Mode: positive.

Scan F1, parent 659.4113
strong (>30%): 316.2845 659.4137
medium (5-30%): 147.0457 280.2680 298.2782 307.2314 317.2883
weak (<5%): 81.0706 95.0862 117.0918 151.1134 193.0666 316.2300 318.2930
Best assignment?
Tentative composition C36H60NaO9+. Another ion of the same compound would help confirm this. Much of the strong signal is not assigned to this ion. Observed at 282 s.

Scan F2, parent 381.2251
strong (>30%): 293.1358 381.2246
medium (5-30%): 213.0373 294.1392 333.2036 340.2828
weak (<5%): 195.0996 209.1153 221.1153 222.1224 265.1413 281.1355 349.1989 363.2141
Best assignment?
Tentative composition C19H34NaO6+. Another ion of the same compound would help confirm this. (p = 0.63). Observed at 293 s.
Annotated peaks: 195.0996 C9H16NaO3+; 213.0373 C7H10NaO6+; 221.1153 C11H18NaO3+; 293.1358 C14H22NaO5+ (loss of C5H12O); 333.2036 C18H30NaO4+ (loss of CH4O2); 349.1989 C18H30NaO5+ (loss of CH4O); 381.2246 C19H34NaO6+ (precursor)

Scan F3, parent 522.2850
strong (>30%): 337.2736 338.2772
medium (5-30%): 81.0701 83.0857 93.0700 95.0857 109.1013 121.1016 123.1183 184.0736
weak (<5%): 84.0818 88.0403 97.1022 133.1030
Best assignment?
Probably LPS 18:2, C24H44NO9P, as [M+H]+. (p = 0.82). Observed at 296 s.
Annotated peaks: 81.0701 C6H9+; 83.0857 C6H11+; 84.0818 C5H10N+; 93.0700 C7H9+; 95.0857 C7H11+; 97.1022 C7H13+; 109.1013 C8H13+; 121.1016 C9H13+; 184.0736 C5H15NO4P+; 337.2736 C21H37O3+

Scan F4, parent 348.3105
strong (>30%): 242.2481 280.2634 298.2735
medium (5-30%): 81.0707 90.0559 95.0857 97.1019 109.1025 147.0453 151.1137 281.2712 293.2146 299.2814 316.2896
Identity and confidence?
Tentative composition C19H42NO4+. (p = 0.63). Observed at 301 s.
Annotated peaks: 81.0707 C6H9+; 90.0559 C3H8NO2+; 95.0857 C7H11+; 97.1019 C7H13+; 242.2481 C15H32NO+; 280.2634 C18H34NO+ (loss of CH8O3); 298.2735 C18H36NO2+ (loss of CH6O2)

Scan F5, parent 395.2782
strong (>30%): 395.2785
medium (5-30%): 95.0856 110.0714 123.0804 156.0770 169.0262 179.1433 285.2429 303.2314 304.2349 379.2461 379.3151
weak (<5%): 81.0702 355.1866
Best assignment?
C23H39O5+; most likely C23H38O5 as [M+H]+. No structure assigned. This scan alone may not settle the call. (p = 0.79). Observed at 304 s.
Annotated peaks: 81.0702 C6H9+; 95.0856 C7H11+; 123.0804 C8H11O+; 179.1433 C12H19O+; 285.2429 C17H33O3+; 303.2314 C20H31O2+ (loss of C3H8O3); 379.2461 C22H35O5+ (loss of CH4); 395.2785 C23H39O5+ (precursor)
Candidates for C23H38O5 [M+H]+, with the chance of each: 0.10 CCCCCc1oc(C=CCCCCCCC(=O)OCC(O)CO)c(C)c1C (in silico); 0.90 other

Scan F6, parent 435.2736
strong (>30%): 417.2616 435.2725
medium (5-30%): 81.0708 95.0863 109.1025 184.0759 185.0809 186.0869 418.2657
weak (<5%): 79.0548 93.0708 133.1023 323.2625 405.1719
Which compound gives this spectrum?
Mass differences fit H2O to 417.2616. Small ions: 95.0863 C7H11+, 81.0708 C6H9+. Tentative formulas, best first: C24H36N4NaO2+ 0.09. Observed at 304 s.

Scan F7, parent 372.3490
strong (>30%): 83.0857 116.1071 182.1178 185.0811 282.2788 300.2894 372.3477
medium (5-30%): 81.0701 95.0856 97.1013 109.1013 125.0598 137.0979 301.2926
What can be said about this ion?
C22H46NO3+; most likely C22H45NO3 as [M+H]+. No structure assigned. (p = 0.78). Observed at 326 s.
Annotated peaks: 81.0701 C6H9+; 83.0857 C6H11+; 95.0856 C7H11+; 97.1013 C7H13+; 109.1013 C8H13+; 116.1071 C6H14NO+; 125.0598 C7H9O2+; 282.2788 C18H36NO+ (loss of C4H10O2); 300.2894 C18H38NO2+ (loss of C4H8O); 372.3477 C22H46NO3+ (precursor)

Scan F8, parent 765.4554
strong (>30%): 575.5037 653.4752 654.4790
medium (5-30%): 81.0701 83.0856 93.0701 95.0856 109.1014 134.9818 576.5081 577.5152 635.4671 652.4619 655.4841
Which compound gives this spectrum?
Small ions: 109.1014 C8H13+, 95.0856 C7H11+, 93.0701 C7H9+, 83.0856 C6H11+, 81.0701 C6H9+. Observed at 335 s.

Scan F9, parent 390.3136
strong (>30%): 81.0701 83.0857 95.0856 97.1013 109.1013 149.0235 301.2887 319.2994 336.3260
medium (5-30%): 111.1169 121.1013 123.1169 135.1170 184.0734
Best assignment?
Small ions: 135.1170 C10H15+, 123.1169 C9H15+, 121.1013 C9H13+, 111.1169 C8H15+, 109.1013 C8H13+, 97.1013 C7H13+, 95.0856 C7H11+, 83.0857 C6H11+, 81.0701 C6H9+. Observed at 338 s.

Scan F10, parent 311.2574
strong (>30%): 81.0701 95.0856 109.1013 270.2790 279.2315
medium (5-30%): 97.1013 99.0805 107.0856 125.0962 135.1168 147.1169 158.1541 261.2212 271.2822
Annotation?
Composition C19H35O3+; not identified further. Class: Fatty Acyls. (p = 1.00). Observed at 340 s.
Annotated peaks: 81.0701 C6H9+; 95.0856 C7H11+; 97.1013 C7H13+; 99.0805 C6H11O+; 107.0856 C8H11+; 109.1013 C8H13+; 125.0962 C8H13O+; 135.1168 C10H15+; 147.1169 C11H15+; 261.2212 C18H29O+ (loss of CH6O2); 279.2315 C18H31O2+ (loss of CH4O)

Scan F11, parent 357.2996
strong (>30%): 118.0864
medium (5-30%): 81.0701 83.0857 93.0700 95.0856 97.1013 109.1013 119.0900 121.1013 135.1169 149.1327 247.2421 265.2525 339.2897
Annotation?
Composition C21H41O4+; not identified further. Class: Glycerolipids. (p = 1.00). Observed at 340 s.
Annotated peaks: 81.0701 C6H9+; 83.0857 C6H11+; 93.0700 C7H9+; 95.0856 C7H11+; 97.1013 C7H13+; 109.1013 C8H13+; 121.1013 C9H13+; 135.1169 C10H15+; 149.1327 C11H17+; 247.2421 C18H31+; 265.2525 C18H33O+ (loss of C3H8O3); 339.2897 C21H39O3+ (loss of H2O)

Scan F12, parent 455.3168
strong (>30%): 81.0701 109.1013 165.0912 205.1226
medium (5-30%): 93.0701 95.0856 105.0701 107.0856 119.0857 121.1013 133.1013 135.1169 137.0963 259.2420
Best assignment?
[M+H]+ of C29H42O4; a weak lead is 13'-carboxy-alpha-tocotrienol, CC(=CCCC(C)=CCCC1(C)CCc2c(C)c(O)c(C)c(C)c2O1)CCC=C(C)C(=O)O or something close to it. Class: Prenol lipids. (p = 0.51). Observed at 342 s.
Annotated peaks: 81.0701 C6H9+; 93.0701 C7H9+; 95.0856 C7H11+; 105.0701 C8H9+; 107.0856 C8H11+; 109.1013 C8H13+; 119.0857 C9H11+; 121.1013 C9H13+; 133.1013 C10H13+; 135.1169 C10H15+; 137.0963 C9H13O+; 165.0912 C10H13O2+; 205.1226 C13H17O2+; 259.2420 C19H31+
Candidates for C29H42O4 [M+H]+, with the chance of each: 0.36 13'-carboxy-alpha-tocotrienol, CC(=CCCC(C)=CCCC1(C)CCc2c(C)c(O)c(C)c(C)c2O1)CCC=C(C)C(=O)O; 0.07 CC(=CCCC1(C)CCc2cc(O)c(C)c(C)c2O1)CCC=C(C)CC(C)C=C(C)C(=O)O; 0.57 other

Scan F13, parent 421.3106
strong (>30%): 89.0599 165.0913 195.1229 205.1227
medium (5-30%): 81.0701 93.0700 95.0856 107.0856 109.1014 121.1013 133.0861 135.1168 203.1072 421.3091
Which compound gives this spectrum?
Tentative composition C29H41O2+. Another ion of the same compound would help confirm this. (p = 0.69). Observed at 342 s.
Annotated peaks: 81.0701 C6H9+; 93.0700 C7H9+; 95.0856 C7H11+; 107.0856 C8H11+; 109.1014 C8H13+; 121.1013 C9H13+; 135.1168 C10H15+; 165.0913 C10H13O2+; 203.1072 C13H15O2+; 205.1227 C13H17O2+; 421.3091 C29H41O2+ (precursor)

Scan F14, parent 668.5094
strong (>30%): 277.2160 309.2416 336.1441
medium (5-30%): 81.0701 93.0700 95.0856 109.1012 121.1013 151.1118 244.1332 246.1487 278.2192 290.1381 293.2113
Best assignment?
Tentative formulas, best first: C38H70NO8+ 0.78. Top candidate: [M+H]+ of C38H69NO8. If C38H70NO8+: assigned ions: 336.1441 C17H22NO6+, 309.2416 C19H33O3+, 293.2113 C18H29O3+, 290.1381 C16H20NO4+, 277.2160 C18H29O2+, 246.1487 C15H20NO2+, 244.1332 C15H18NO2+, 151.1118 C10H15O+, 121.1013 C9H13+, 109.1012 C8H13+, 95.0856 C7H11+, 93.0700 C7H9+, 81.0701 C6H9+. Observed at 351 s.

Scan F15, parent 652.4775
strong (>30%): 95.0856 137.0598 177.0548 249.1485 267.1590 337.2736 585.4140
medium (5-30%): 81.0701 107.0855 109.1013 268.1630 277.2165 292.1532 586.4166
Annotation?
C37H66NO8+; most likely C37H62O8 as [M+NH4]+. No structure assigned. (p = 0.90). Observed at 357 s.
Annotated peaks: 81.0701 C6H9+; 95.0856 C7H11+; 107.0855 C8H11+; 109.1013 C8H13+; 137.0598 C8H9O2+; 177.0548 C10H9O3+; 249.1485 C15H21O3+; 267.1590 C15H23O4+; 277.2165 C18H29O2+; 292.1532 C16H22NO4+; 337.2736 C21H37O3+; 585.4140 C36H57O6+ (loss of CH9NO2)

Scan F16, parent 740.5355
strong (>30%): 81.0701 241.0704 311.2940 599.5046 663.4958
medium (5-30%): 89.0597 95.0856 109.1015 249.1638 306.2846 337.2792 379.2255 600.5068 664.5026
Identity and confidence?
Small ions: 109.1015 C8H13+, 95.0856 C7H11+, 89.0597 C4H9O2+, 81.0701 C6H9+. Observed at 358 s.

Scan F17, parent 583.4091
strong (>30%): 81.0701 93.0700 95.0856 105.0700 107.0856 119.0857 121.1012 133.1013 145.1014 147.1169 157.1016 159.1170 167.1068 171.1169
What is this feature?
Small ions: 171.1169 C13H15+, 159.1170 C12H15+, 157.1016 C12H13+, 147.1169 C11H15+, 145.1014 C11H13+, 133.1013 C10H13+, 121.1012 C9H13+, 119.0857 C9H11+, 107.0856 C8H11+, 105.0700 C8H9+, 95.0856 C7H11+, 93.0700 C7H9+, 81.0701 C6H9+. Tentative formulas, best first: C35H55N2O5+ 0.10. Observed at 365 s.

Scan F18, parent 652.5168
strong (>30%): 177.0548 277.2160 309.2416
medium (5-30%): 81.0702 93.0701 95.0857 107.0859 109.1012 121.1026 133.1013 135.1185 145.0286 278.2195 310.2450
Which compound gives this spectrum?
Small ions: 133.1013 C10H13+, 109.1012 C8H13+, 107.0859 C8H11+, 95.0857 C7H11+, 93.0701 C7H9+, 81.0702 C6H9+. Observed at 369 s.

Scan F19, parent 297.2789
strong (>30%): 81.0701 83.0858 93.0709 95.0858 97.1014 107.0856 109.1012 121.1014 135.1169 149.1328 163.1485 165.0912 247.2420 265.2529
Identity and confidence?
Composition C19H37O2+; not identified further. Class: Fatty Acyls. (p = 1.00). Observed at 370 s.
Annotated peaks: 81.0701 C6H9+; 83.0858 C6H11+; 93.0709 C7H9+; 95.0858 C7H11+; 97.1014 C7H13+; 107.0856 C8H11+; 109.1012 C8H13+; 121.1014 C9H13+; 135.1169 C10H15+; 149.1328 C11H17+; 163.1485 C12H19+; 247.2420 C18H31+ (loss of CH6O2); 265.2529 C18H33O+ (loss of CH4O)

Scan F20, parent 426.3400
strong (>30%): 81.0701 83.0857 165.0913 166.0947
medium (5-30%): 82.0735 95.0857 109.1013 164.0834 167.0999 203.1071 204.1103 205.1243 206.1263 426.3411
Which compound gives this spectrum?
Small ions: 109.1013 C8H13+, 95.0857 C7H11+, 83.0857 C6H11+, 81.0701 C6H9+. Observed at 373 s.

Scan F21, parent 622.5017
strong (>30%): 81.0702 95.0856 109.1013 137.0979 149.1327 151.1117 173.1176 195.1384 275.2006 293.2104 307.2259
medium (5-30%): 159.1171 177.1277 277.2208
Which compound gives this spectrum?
Tentative composition C37H68NO6+. (p = 0.79). Observed at 390 s.
Annotated peaks: 81.0702 C6H9+; 95.0856 C7H11+; 109.1013 C8H13+; 149.1327 C11H17+; 151.1117 C10H15O+; 159.1171 C12H15+; 173.1176 C9H17O3+; 177.1277 C12H17O+; 195.1384 C12H19O2+; 275.2006 C18H27O2+; 293.2104 C18H29O3+; 307.2259 C19H31O3+

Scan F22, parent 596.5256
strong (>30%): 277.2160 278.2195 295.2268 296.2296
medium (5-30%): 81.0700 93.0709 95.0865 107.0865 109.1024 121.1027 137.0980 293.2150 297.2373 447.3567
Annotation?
Small ions: 95.0865 C7H11+, 81.0700 C6H9+. Observed at 410 s.

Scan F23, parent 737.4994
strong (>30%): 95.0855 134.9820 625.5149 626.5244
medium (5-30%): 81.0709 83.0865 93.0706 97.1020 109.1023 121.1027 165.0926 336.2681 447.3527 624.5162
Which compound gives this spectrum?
Small ions: 97.1020 C7H13+, 95.0855 C7H11+, 93.0706 C7H9+, 83.0865 C6H11+. Observed at 419 s.

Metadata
Sample origin: Zea mays
Mass spectrometer: Q-Exactive
Preparation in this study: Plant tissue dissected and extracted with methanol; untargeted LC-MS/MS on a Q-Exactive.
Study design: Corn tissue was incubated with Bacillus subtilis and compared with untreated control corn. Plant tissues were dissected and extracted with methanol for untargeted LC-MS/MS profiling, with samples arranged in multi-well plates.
Material: corn plant tissue
Extract: methanol
Treatment: untreated control
Data set: Corn-Bacillus Interaction V
